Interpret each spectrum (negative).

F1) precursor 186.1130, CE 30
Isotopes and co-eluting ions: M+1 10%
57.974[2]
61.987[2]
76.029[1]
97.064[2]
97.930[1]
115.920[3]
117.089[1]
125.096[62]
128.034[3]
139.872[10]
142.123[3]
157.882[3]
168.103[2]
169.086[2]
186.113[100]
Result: Tentatively 9-amino-9-oxononanoic acid, NC(=O)CCCCCCCC(=O)O (C9H17NO3, [M-H]-). Estimated probability 0.59. tR 0.9 min.
Ranked candidates for C9H17NO3 [M-H]-: 9-amino-9-oxononanoic acid, NC(=O)CCCCCCCC(=O)O 0.59; 3-(2-amino-2-oxoethyl)-5-methylhexanoic acid, CC(C)CC(CC(N)=O)CC(=O)O 0.04; something else 0.37
Peak formulas, by exact mass: 186.113 C9H16NO3- precursor; 142.123 C8H16NO-; 128.034 C5H6NO3-; 125.096 C8H13O-

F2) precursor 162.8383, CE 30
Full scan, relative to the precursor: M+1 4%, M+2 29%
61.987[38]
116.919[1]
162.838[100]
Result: Reads as inorganic or metal-containing ion. This scan alone may not settle the call. Estimated probability 0.78. tR 0.9 min.

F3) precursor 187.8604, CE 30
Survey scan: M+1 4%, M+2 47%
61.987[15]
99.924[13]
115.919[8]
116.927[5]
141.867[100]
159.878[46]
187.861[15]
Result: Reads as inorganic or metal-containing ion. Estimated probability 0.80. tR 0.9 min.

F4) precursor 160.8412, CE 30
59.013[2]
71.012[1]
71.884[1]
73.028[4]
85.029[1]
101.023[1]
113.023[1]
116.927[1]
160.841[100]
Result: Reads as inorganic or metal-containing ion. This scan alone may not settle the call. Estimated probability 0.78. tR 0.9 min.

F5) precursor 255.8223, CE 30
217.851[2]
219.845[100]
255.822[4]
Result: Reads as inorganic or metal-containing ion. This scan alone may not settle the call. Estimated probability 0.78. tR 0.9 min.

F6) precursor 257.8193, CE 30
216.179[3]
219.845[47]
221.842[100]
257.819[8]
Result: Reads as inorganic or metal-containing ion. This scan alone may not settle the call. Estimated probability 0.78. tR 0.9 min.

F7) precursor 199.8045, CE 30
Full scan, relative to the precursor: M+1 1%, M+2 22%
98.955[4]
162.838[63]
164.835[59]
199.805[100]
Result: Reads as inorganic or metal-containing ion. This scan alone may not settle the call. Estimated probability 0.78. tR 0.9 min.

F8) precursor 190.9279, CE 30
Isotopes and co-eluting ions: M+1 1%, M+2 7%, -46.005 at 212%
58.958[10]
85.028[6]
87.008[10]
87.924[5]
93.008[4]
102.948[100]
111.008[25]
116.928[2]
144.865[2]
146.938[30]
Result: Reads as inorganic or metal-containing ion. Estimated probability 0.80. tR 0.9 min.

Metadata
Source: Arabidopsis thaliana
Mass spectrometer: Thermo Q Exactive HF hybrid Orbitrap
Preparation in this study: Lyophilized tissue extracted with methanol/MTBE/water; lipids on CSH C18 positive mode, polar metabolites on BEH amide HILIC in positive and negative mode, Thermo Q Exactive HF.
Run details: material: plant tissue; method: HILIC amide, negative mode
Title: Arabidopsis Nit1 knockout metabolomics
Repository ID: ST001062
